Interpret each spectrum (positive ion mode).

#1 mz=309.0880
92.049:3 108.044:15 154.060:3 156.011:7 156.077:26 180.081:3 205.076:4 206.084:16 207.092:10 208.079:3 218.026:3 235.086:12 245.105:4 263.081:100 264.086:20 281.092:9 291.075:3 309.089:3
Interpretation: Likely Flazin, O=C(O)c1cc2c([nH]c3ccccc32)c(-c2ccc(CO)o2)n1 (C17H12N2O4, [M+H]+). RT = 4.1 min.
Chance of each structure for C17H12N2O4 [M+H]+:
  0.79 Flazin, O=C(O)c1cc2c([nH]c3ccccc32)c(-c2ccc(CO)o2)n1
  0.21 other
Assigned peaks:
  m/z 309.089 precursor
  m/z 281.092 C16H13N2O3+ (CO lost)
  m/z 263.081 C16H11N2O2+ (CH2O2 lost)
  m/z 235.086 C15H11N2O+ (C2H2O3 lost)
  m/z 207.092 C14H11N2+
  m/z 206.084 C14H10N2+•
  m/z 205.076 C14H9N2+
  m/z 108.044 C6H6NO+

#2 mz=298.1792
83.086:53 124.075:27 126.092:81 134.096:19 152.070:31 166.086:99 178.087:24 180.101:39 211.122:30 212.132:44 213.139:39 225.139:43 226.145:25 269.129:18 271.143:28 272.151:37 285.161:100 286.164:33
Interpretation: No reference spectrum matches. Formula: undetermined. Low-mass fragments fit 152.070 C8H10NO2+, 134.096 C9H12N+, 126.092 C7H12NO+, 83.086 C6H11+. RT = 4.2 min

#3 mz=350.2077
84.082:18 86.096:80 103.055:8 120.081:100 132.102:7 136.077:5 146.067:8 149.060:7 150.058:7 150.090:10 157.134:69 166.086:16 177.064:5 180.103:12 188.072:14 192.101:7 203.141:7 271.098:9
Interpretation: Tentatively Ala-Leu-Phe, CC(C)CC(NC(=O)C(C)N)C(=O)NC(Cc1ccccc1)C(=O)O or a related isomer (C18H27N3O4, [M+H]+). RT = 3.4 min.
Chance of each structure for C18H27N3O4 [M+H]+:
  0.06 Ala-Leu-Phe, CC(C)CC(NC(=O)C(C)N)C(=O)NC(Cc1ccccc1)C(=O)O
  0.05 Ala-Ile-Phe, CCC(C)C(NC(=O)C(C)N)C(=O)NC(Cc1ccccc1)C(=O)O
  0.05 Ala-Phe-Leu, CC(C)CC(NC(=O)C(Cc1ccccc1)NC(=O)C(C)N)C(=O)O
  0.04 Leu-Ala-Phe, CC(C)CC(N)C(=O)NC(C)C(=O)NC(Cc1ccccc1)C(=O)O
  0.80 other
Assigned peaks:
  m/z 192.101 C11H14NO2+
  m/z 166.086 C9H12NO2+
  m/z 157.134 C8H17N2O+
  m/z 149.060 C9H9O2+
  m/z 132.102 C6H14NO2+
  m/z 120.081 C8H10N+
  m/z 103.055 C8H7+
  m/z 86.096 C5H12N+
  m/z 84.082 C5H10N+

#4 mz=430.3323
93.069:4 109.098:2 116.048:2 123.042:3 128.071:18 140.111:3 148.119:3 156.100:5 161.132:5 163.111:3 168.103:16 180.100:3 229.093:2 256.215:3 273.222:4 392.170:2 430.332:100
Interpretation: Tentative composition C27H44NO3+. RT = 4.2 min

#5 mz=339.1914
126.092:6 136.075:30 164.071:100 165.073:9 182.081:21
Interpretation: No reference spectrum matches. Ranked ion formulas (unconfirmed): C17H27N2O5+, score 0.31. Low-mass fragments fit 136.075 C8H10NO+, 126.092 C7H12NO+. Often a marker: 136.075 (tyrosine immonium); isomers are possible. RT = 3.7 min

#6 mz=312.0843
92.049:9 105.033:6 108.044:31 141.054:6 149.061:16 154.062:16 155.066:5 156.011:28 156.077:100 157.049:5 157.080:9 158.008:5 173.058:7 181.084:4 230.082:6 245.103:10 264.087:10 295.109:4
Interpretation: Tentatively Sulfadimethoxine, COc1cc(NS(=O)(=O)c2ccc(N)cc2)nc(OC)n1 (C12H14N4O4S, [M+H]+). The selected precursor is its M+1 isotope peak. RT = 4.1 min

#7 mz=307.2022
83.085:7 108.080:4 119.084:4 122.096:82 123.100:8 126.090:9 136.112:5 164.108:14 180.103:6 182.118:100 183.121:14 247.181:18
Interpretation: Tentative composition C17H27N2O3+. RT = 4.4 min.
Assigned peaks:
  m/z 247.181 C15H23N2O+ (C2H4O2 lost)
  m/z 182.118 C10H16NO2+
  m/z 164.108 C10H14NO+
  m/z 136.112 C9H14N+
  m/z 126.090 C7H12NO+
  m/z 122.096 C8H12N+
  m/z 83.085 C6H11+

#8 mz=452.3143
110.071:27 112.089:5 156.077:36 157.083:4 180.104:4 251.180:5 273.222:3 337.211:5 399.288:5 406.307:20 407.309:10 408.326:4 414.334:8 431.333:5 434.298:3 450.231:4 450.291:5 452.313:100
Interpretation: Ion formula C27H43NNaO3+; adduct and structure open. Another ion of the same compound would help confirm this. RT = 4.4 min

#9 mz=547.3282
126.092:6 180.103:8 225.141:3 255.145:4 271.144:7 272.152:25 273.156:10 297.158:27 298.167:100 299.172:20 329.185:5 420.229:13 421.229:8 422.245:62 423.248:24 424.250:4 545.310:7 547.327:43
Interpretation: Tentative composition C32H43N4O4+. A better scan would help confirm this. RT = 4.4 min.
Assigned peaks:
  m/z 547.327 precursor
  m/z 329.185 C19H25N2O3+
  m/z 298.167 C18H22N2O2+•
  m/z 297.158 C18H21N2O2+
  m/z 272.152 C16H20N2O2+•
  m/z 271.144 C16H19N2O2+
  m/z 126.092 C7H12NO+

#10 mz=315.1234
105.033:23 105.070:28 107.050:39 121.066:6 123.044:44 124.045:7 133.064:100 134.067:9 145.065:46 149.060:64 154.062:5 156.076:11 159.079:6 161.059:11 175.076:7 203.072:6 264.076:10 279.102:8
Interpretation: Tentatively 6-Hydroxyenterolactone, O=C1OCC(Cc2cccc(O)c2)C1Cc1cc(O)ccc1O or a related isomer (C18H18O5, [M+H]+). RT = 3.9 min.
Chance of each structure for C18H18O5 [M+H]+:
  0.26 5-Hydroxyenterolactone, O=C1OCC(Cc2cccc(O)c2)C1Cc1cc(O)cc(O)c1
  0.10 4'-Hydroxyenterolactone, O=C1OCC(Cc2ccc(O)c(O)c2)C1Cc1cccc(O)c1
  0.08 4-Hydroxyenterolactone, O=C1OCC(Cc2cccc(O)c2)C1Cc1ccc(O)c(O)c1
  0.04 6'-Hydroxyenterolactone, O=C1OCC(Cc2cc(O)ccc2O)C1Cc1cccc(O)c1
  0.04 6-Hydroxyenterolactone, O=C1OCC(Cc2cccc(O)c2)C1Cc1cc(O)ccc1O
  0.48 other
Assigned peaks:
  m/z 279.102 C18H15O3+ (2 H2O lost)
  m/z 175.076 C11H11O2+
  m/z 161.059 C10H9O2+
  m/z 159.079 C11H11O+
  m/z 149.060 C9H9O2+
  m/z 145.065 C10H9O+
  m/z 133.064 C9H9O+
  m/z 123.044 C7H7O2+
  m/z 121.066 C8H9O+
  m/z 107.050 C7H7O+
  m/z 105.070 C8H9+
  m/z 105.033 C7H5O+

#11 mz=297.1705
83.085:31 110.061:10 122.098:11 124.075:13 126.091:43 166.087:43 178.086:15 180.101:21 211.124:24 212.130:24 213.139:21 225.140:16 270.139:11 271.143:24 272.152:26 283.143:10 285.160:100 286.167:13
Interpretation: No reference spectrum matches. Formula: undetermined. Low-mass fragments fit 83.085 C6H11+. RT = 4.1 min

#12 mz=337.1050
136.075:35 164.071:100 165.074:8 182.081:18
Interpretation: Ion formula C18H18NaO5+; adduct and structure open. Another ion of the same compound would help confirm this. Some main peaks are unassigned, so the spectrum may be mixed. RT = 3.7 min

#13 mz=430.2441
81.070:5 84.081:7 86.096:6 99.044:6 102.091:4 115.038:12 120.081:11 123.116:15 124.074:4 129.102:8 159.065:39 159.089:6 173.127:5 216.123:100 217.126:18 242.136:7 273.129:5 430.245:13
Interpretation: Likely COC(=O)CCC(=O)OCCN1C(C)(C)CC(OC(=O)CCC(=O)OC)CC1(C)C (C21H35NO8, [M+H]+). RT = 3.4 min.
Chance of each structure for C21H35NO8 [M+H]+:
  0.75 COC(=O)CCC(=O)OCCN1C(C)(C)CC(OC(=O)CCC(=O)OC)CC1(C)C
  0.25 other
Assigned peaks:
  m/z 430.245 precursor
  m/z 216.123 C10H18NO4+
  m/z 159.065 C7H11O4+ (piece *CCOC(=O)CCC(=O)OC)
  m/z 123.116 C9H15+
  m/z 120.081 C8H10N+
  m/z 115.038 C5H7O3+ (piece *C(=O)CCC(=O)OC)
  m/z 102.091 C5H12NO+
  m/z 99.044 C5H7O2+
  m/z 86.096 C5H12N+
  m/z 84.081 C5H10N+ tetrahydropyridinium (piperidine type)
  m/z 81.070 C6H9+

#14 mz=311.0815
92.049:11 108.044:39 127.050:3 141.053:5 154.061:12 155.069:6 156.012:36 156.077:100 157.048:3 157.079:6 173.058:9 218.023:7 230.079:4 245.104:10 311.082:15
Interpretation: Likely Sulfadimethoxine, COc1cc(NS(=O)(=O)c2ccc(N)cc2)nc(OC)n1 (C12H14N4O4S, [M+H]+). Likely class: Benzene and substituted derivatives. RT = 3.9 min.
Chance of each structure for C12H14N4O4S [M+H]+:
  0.79 Sulfadimethoxine, COc1cc(NS(=O)(=O)c2ccc(N)cc2)nc(OC)n1
  0.09 sulphamoprine, COc1cc(OC)nc(NS(=O)(=O)c2ccc(N)cc2)n1
  0.05 Sulfadoxine, COc1ncnc(NS(=O)(=O)c2ccc(N)cc2)c1OC
  0.07 other
Assigned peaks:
  m/z 311.082 precursor
  m/z 218.023 C6H8N3O4S+ (piece *S(=O)(=O)Nc1cc(OC)nc(OC)n1)
  m/z 156.077 C6H10N3O2+ (piece *Nc1cc(OC)nc(OC)n1)
  m/z 156.012 C6H6NO2S+ (piece *S(=O)(=O)c1ccc(N)cc1)
  m/z 154.061 C6H8N3O2+ (piece *Nc1cc(OC)nc(OC)n1)
  m/z 108.044 C6H6NO+
  m/z 92.049 C6H6N+ (piece *c1ccc(N)cc1)

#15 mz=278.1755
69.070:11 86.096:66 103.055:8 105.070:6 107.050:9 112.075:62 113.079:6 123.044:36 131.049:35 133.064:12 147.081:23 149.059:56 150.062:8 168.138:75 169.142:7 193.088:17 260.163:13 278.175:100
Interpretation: Likely O=C(CCCCc1ccc(O)c(O)c1)N1CCCCC1 (C16H23NO3, [M+H]+). RT = 4.4 min.
Chance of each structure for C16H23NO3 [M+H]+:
  0.75 O=C(CCCCc1ccc(O)c(O)c1)N1CCCCC1
  0.25 other
Assigned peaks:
  m/z 278.175 precursor
  m/z 260.163 C16H22NO2+ (H2O lost)
  m/z 168.138 C10H18NO+ (piece *CCCCC(=O)N1CCCCC1)
  m/z 149.059 C9H9O2+
  m/z 147.081 C10H11O+
  m/z 133.064 C9H9O+
  m/z 131.049 C9H7O+
  m/z 123.044 C7H7O2+ (piece *Cc1ccc(O)c(O)c1)
  m/z 112.075 C6H10NO+ (piece *C(=O)N1CCCCC1)
  m/z 107.050 C7H7O+ hydroxybenzyl
  m/z 105.070 C8H9+
  m/z 103.055 C8H7+
  m/z 86.096 C5H12N+ (piece *N1CCCCC1)
  m/z 69.070 C5H9+

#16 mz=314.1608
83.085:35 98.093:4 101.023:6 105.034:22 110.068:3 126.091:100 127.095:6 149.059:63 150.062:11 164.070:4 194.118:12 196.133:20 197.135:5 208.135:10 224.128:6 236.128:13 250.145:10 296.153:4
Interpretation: Tentative composition C15H24NO6+. RT = 3.6 min.
Assigned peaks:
  m/z 236.128 C13H18NO3+ (C2H6O3 lost)
  m/z 224.128 C12H18NO3+ (C3H6O3 lost)
  m/z 196.133 C11H18NO2+
  m/z 194.118 C11H16NO2+
  m/z 164.070 C9H10NO2+
  m/z 149.059 C9H9O2+
  m/z 126.091 C7H12NO+
  m/z 105.034 C7H5O+
  m/z 101.023 C4H5O3+
  m/z 83.085 C6H11+

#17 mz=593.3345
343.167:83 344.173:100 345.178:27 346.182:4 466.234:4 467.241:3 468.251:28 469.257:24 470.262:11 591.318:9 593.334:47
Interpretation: Ion C33H45N4O6+, likely [M+H]+ of C33H44N4O6; structure open. Likely class: Tetrapyrroles and derivatives. RT = 4.1 min.
Chance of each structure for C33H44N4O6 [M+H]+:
  0.12 CCC1=C(C)C(=O)NC1CC1=NC(=Cc2[nH]c(CC3NC(=O)C(CC)C3C)c(C)c2CCC(=O)O)C(CCC(=O)O)=C1C (in silico)
  0.04 CCC=C(C)C(Cc1[nH]c(C=C2N=C(CC3NC(=O)C(C)=C3CC)C(C)=C2CCC(=O)O)c(CCC(=O)O)c1C)NC=O
  0.84 other
Assigned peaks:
  m/z 593.334 precursor
  m/z 469.257 C28H37O6+
  m/z 344.173 C19H24N2O4+•
  m/z 343.167 C22H21N3O+•

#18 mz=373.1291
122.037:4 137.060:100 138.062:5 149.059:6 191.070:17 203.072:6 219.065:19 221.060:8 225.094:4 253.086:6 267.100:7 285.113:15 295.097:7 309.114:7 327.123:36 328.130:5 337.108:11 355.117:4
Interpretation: Ion C20H21O7+, likely [M+H]+ of C20H20O7; structure open. RT = 3.8 min.
Assigned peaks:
  m/z 355.117 C20H19O6+ (H2O lost)
  m/z 327.123 C19H19O5+ (CH2O2 lost)
  m/z 295.097 C18H15O4+ (C2H6O3 lost)
  m/z 285.113 C17H17O4+ (C3H4O3 lost)
  m/z 267.100 C17H15O3+
  m/z 253.086 C16H13O3+
  m/z 219.065 C12H11O4+
  m/z 191.070 C11H11O3+
  m/z 149.059 C9H9O2+
  m/z 137.060 C8H9O2+

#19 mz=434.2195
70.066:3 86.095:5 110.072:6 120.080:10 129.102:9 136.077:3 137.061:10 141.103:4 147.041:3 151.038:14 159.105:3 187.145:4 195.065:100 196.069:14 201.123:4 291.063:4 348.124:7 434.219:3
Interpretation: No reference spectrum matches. Formula: undetermined. Low-mass fragments fit 129.102 C6H13N2O+, 120.080 C8H10N+. RT = 3.3 min

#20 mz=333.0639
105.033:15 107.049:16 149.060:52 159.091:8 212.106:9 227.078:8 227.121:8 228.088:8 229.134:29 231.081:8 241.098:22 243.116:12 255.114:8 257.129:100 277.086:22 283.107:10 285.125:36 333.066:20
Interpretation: Ion formula C12H14N4NaO4S+; adduct and structure open. Another ion of the same compound would help confirm this. Some main peaks are unassigned, so the spectrum may be mixed. RT = 3.9 min

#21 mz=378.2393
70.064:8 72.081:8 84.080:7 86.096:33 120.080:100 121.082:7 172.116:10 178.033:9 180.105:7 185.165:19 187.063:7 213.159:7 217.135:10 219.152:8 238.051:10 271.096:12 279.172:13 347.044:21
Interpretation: Ion C20H32N3O4+, likely [M+H]+ of C20H31N3O4; structure open. RT = 3.5 min.
Chance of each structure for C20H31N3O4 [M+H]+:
  0.10 Val-Leu-Phe, CC(C)CC(NC(=O)C(N)C(C)C)C(=O)NC(Cc1ccccc1)C(=O)O
  0.06 Leu-Val-Phe, CC(C)CC(N)C(=O)NC(C(=O)NC(Cc1ccccc1)C(=O)O)C(C)C
  0.05 Val-Phe-Leu, CC(C)CC(NC(=O)C(Cc1ccccc1)NC(=O)C(N)C(C)C)C(=O)O
  0.05 Val-Phe-Ile, CCC(C)C(NC(=O)C(Cc1ccccc1)NC(=O)C(N)C(C)C)C(=O)O
  0.04 Phe-Val-Ile, CCC(C)C(NC(=O)C(NC(=O)C(N)Cc1ccccc1)C(C)C)C(=O)O
  0.70 other
Assigned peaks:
  m/z 279.172 C18H21N3+•
  m/z 213.159 C11H21N2O2+
  m/z 185.165 C10H21N2O+
  m/z 120.080 C8H10N+
  m/z 86.096 C5H12N+
  m/z 84.080 C5H10N+
  m/z 72.081 C4H10N+
  m/z 70.064 C4H8N+

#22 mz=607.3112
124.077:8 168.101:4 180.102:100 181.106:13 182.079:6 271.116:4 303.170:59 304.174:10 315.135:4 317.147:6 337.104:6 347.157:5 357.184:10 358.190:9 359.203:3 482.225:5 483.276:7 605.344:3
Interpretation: Ion C33H43N4O7+, likely [M+H]+ of C33H42N4O7; structure open. RT = 4.4 min.
Assigned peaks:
  m/z 482.225 C26H32N3O6+
  m/z 358.190 C23H24N3O+
  m/z 357.184 C25H25O2+
  m/z 347.157 C13H23N4O7+
  m/z 303.170 C17H23N2O3+
  m/z 180.102 C10H14NO2+

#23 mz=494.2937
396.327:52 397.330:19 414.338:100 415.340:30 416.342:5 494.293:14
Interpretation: Ion C27H44NO5S+, likely [M+H]+ of C27H43NO5S; structure open. RT = 4.3 min.
Assigned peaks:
  m/z 494.293 precursor
  m/z 414.338 C27H44NO2+ (SO3 lost)
  m/z 396.327 C27H42NO+ (H2O4S lost)

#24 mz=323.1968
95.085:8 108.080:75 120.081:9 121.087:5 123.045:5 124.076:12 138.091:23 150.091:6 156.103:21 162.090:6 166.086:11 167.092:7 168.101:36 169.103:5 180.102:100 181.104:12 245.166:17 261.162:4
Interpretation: Tentative composition C17H27N2O4+. RT = 3.7 min.
Assigned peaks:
  m/z 180.102 C10H14NO2+
  m/z 168.101 C9H14NO2+
  m/z 166.086 C9H12NO2+
  m/z 150.091 C9H12NO+
  m/z 138.091 C8H12NO+
  m/z 124.076 C7H10NO+
  m/z 123.045 C7H7O2+
  m/z 120.081 C8H10N+
  m/z 108.080 C7H10N+
  m/z 95.085 C7H11+

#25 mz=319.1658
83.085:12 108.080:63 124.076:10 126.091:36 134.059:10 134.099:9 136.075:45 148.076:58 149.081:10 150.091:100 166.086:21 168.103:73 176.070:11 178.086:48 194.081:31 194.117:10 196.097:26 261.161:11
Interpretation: Tentative composition C17H23N2O4+. RT = 4.0 min.
Assigned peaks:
  m/z 196.097 C10H14NO3+
  m/z 194.117 C11H16NO2+
  m/z 194.081 C10H12NO3+
  m/z 178.086 C10H12NO2+
  m/z 176.070 C10H10NO2+
  m/z 166.086 C9H12NO2+
  m/z 150.091 C9H12NO+
  m/z 148.076 C9H10NO+
  m/z 136.075 C8H10NO+
  m/z 134.059 C8H8NO+
  m/z 126.091 C7H12NO+
  m/z 124.076 C7H10NO+
  m/z 108.080 C7H10N+
  m/z 83.085 C6H11+

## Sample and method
Source: Homo sapiens
MS platform: maXis
Preparation in this study: Fecal extracts analysed by C18 reversed-phase UHPLC with positive-mode LC-MS/MS on a Bruker maXis Impact.
Study design: Human fecal samples were collected at baseline and after ketone supplementation added to a ketogenic diet. The untargeted metabolomics design compares the same participants before and after supplementation.
Method: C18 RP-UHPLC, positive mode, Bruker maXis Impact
Treatment: baseline before ketone supplementation
Time: baseline
Material: feces
Title: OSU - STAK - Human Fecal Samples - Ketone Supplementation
